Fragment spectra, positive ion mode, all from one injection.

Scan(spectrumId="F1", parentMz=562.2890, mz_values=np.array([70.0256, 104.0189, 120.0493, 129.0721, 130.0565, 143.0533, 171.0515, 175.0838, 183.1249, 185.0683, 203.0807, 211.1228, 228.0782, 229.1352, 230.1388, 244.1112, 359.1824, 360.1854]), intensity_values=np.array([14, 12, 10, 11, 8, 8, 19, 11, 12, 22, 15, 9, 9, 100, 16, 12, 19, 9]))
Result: Unassigned. It comes off at 2.7 min.

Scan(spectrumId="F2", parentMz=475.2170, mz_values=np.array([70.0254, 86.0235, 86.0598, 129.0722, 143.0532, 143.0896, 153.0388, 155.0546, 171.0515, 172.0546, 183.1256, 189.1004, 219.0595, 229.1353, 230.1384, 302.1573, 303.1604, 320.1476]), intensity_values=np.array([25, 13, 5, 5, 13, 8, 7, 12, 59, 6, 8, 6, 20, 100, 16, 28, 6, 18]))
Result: By mass alone: 86.0598 C4H8NO+, 86.0235 C3H4NO2+. It comes off at 2.7 min.

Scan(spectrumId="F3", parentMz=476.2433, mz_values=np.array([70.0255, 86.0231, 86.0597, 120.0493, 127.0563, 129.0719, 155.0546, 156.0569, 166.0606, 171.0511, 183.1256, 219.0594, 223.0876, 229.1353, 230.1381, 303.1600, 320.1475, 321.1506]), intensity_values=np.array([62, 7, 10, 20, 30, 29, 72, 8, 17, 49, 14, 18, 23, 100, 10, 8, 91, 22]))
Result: By mass alone: 86.0597 C4H8NO+, 86.0231 C3H4NO2+. It comes off at 2.7 min.

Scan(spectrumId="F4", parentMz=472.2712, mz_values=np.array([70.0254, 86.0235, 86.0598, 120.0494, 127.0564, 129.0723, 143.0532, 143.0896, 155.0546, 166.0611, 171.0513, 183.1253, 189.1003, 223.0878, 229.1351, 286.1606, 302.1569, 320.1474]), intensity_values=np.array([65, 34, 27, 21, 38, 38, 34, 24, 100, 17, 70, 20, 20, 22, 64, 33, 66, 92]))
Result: By mass alone: 86.0598 C4H8NO+, 86.0235 C3H4NO2+. It comes off at 2.8 min.

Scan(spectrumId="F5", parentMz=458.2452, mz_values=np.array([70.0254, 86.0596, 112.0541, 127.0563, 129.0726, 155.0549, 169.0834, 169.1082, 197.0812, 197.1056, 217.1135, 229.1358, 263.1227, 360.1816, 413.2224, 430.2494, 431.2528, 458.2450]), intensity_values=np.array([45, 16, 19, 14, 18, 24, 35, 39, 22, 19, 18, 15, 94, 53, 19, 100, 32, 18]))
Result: Neutral losses: CO to 430.2494, CH3NO to 413.2224. By mass alone: 169.1082 C7H13N4O+, 86.0596 C4H8NO+. It comes off at 2.8 min.

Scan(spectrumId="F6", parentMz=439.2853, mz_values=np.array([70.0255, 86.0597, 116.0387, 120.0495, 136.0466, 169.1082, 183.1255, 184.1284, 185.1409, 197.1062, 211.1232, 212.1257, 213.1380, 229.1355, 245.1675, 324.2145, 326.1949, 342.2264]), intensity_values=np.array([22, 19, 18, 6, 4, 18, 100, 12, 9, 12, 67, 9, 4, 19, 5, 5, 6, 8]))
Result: By mass alone: 169.1082 C7H13N4O+, 86.0597 C4H8NO+. It comes off at 2.9 min.

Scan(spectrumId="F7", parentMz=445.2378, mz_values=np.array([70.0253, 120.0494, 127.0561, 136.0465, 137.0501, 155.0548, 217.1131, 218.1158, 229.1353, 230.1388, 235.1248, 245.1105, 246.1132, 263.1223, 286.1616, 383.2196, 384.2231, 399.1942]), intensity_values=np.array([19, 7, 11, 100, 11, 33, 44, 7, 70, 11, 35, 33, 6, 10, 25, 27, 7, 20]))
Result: Reads as magnesium adduct ion (MgC17H38N2O8Na+). Estimated probability 0.53. It comes off at 3.3 min.

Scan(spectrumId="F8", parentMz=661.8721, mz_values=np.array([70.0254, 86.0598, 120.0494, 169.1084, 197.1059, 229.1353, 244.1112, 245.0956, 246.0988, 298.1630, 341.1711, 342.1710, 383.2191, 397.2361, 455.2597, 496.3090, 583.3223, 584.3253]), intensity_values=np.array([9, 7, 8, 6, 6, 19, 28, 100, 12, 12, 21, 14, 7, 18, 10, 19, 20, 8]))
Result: By mass alone: 169.1084 C7H13N4O+, 86.0598 C4H8NO+. It comes off at 3.4 min.

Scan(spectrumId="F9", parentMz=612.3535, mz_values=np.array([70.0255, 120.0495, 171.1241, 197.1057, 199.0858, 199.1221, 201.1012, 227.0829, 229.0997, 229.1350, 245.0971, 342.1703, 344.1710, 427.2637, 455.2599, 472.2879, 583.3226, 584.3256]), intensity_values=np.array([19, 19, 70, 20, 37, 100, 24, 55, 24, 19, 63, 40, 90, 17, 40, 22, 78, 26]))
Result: Not annotated. It comes off at 3.5 min.

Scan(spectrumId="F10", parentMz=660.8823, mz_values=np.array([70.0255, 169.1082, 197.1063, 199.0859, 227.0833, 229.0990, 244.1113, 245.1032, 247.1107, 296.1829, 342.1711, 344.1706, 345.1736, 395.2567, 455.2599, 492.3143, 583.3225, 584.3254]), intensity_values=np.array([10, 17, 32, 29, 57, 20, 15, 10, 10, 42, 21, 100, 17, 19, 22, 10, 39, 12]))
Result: By mass alone: 169.1082 C7H13N4O+. It comes off at 3.5 min.

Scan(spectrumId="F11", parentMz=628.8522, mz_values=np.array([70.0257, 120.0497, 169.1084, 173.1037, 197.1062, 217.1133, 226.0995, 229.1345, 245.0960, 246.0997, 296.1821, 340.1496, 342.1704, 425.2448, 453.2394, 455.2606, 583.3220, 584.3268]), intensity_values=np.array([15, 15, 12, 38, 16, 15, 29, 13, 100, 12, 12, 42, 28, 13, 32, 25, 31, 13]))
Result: By mass alone: 169.1084 C7H13N4O+. It comes off at 3.6 min.

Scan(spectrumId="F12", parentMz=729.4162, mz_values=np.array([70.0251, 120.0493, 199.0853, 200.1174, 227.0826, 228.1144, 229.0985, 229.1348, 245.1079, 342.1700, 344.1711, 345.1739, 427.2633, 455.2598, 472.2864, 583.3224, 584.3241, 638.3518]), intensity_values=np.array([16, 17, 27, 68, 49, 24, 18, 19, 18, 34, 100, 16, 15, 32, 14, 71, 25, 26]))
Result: Neutral losses: C3H9NO2 to 638.3518. It comes off at 3.7 min.

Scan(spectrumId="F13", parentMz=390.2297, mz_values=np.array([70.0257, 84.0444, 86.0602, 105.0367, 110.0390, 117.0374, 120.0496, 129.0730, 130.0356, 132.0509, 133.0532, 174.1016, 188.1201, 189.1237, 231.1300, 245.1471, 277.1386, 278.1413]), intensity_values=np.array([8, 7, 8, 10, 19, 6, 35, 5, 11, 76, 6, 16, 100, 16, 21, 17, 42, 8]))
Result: By mass alone: 86.0602 C4H8NO+, 84.0444 C4H6NO+. It comes off at 3.8 min.

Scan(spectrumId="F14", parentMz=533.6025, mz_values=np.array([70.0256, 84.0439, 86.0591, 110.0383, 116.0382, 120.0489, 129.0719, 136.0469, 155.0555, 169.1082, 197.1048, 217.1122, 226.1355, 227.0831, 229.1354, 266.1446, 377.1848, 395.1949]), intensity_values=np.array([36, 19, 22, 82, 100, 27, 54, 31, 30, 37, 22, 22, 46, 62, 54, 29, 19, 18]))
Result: By mass alone: 169.1082 C7H13N4O+, 84.0439 C4H6NO+. It comes off at 3.9 min.

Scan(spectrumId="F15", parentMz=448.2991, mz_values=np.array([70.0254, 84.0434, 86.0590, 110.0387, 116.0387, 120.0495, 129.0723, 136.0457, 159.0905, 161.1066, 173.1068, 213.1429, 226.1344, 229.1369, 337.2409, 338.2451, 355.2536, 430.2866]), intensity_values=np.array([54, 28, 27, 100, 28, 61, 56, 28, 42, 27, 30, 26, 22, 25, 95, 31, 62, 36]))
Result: Neutral losses: H2O to 430.2866. By mass alone: 173.1068 C11H13N2+, 161.1066 C10H13N2+. It comes off at 3.9 min.

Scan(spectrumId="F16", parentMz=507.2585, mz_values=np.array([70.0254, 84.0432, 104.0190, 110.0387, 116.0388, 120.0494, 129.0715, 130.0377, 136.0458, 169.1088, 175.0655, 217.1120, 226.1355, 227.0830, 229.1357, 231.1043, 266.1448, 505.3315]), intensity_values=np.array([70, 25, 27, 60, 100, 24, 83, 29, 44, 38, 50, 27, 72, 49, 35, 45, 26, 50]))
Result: Unknown. It comes off at 4.0 min.

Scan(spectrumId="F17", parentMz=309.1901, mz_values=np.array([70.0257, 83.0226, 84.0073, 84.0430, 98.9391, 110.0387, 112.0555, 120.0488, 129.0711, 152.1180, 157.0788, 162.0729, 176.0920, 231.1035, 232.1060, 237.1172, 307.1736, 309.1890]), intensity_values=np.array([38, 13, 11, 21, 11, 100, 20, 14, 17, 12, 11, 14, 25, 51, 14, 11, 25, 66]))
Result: By mass alone: 152.1180 C8H14N3+, 84.0073 C3H2NO2+. It comes off at 4.0 min.

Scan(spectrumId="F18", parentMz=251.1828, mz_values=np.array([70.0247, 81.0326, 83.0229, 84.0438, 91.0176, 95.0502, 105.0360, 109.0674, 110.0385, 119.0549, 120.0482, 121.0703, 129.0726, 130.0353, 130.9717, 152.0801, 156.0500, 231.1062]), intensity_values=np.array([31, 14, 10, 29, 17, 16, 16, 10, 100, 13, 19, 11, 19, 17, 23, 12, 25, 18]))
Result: By mass alone: 84.0438 C4H6NO+. It comes off at 4.0 min.

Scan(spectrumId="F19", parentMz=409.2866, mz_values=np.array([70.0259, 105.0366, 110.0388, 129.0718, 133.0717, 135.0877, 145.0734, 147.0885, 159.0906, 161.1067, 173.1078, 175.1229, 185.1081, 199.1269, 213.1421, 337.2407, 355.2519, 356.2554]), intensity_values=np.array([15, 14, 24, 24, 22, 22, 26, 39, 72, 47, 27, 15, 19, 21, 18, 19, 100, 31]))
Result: By mass alone: 173.1078 C11H13N2+, 161.1067 C10H13N2+. It comes off at 4.1 min.

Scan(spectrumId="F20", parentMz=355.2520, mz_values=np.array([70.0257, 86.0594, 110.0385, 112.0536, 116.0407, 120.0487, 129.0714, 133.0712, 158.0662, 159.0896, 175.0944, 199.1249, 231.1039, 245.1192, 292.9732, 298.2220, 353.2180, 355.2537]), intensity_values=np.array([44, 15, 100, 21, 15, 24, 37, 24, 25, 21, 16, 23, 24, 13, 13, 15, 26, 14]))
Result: By mass alone: 86.0594 C4H8NO+. It comes off at 4.1 min.

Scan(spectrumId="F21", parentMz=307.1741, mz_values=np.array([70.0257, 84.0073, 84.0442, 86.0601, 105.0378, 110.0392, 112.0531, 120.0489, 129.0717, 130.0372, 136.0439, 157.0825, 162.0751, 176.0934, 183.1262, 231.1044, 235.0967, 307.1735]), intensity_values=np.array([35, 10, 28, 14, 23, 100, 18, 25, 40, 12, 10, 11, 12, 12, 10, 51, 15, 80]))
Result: By mass alone: 86.0601 C4H8NO+, 84.0442 C4H6NO+, 84.0073 C3H2NO2+. It comes off at 4.1 min.

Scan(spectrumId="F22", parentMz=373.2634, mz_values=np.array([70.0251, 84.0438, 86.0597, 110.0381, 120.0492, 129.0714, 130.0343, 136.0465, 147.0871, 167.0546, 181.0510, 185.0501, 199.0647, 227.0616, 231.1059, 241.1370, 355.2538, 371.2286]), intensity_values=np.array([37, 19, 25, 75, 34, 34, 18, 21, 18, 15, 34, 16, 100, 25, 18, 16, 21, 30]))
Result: By mass alone: 86.0597 C4H8NO+, 84.0438 C4H6NO+. It comes off at 4.1 min.

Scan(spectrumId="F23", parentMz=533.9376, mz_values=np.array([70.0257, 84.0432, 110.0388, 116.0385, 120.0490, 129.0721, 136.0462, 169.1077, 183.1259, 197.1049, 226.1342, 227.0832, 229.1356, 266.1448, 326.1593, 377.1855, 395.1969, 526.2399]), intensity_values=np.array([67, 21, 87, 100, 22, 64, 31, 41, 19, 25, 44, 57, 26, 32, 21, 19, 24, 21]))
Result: By mass alone: 169.1077 C7H13N4O+. It comes off at 4.1 min.

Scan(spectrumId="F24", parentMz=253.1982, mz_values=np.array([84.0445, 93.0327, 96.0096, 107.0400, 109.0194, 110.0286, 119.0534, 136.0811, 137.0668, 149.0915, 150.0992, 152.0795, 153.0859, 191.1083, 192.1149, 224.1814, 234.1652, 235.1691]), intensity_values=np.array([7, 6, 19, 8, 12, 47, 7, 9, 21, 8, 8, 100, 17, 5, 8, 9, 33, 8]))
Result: No confident match or formula. It comes off at 4.2 min.

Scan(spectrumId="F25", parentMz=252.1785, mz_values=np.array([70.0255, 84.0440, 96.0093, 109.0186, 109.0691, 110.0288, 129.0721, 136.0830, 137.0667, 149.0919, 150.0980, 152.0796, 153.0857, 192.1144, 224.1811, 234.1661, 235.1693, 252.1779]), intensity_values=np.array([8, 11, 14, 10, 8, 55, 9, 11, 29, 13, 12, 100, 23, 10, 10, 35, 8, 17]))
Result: Not annotated. It comes off at 4.2 min.

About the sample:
Source: Paenibacillus
Acquired on: impact HD
Time: 48 h
Material: bacterial culture extract
Treatment: coffee extract
Medium: BHI
Project: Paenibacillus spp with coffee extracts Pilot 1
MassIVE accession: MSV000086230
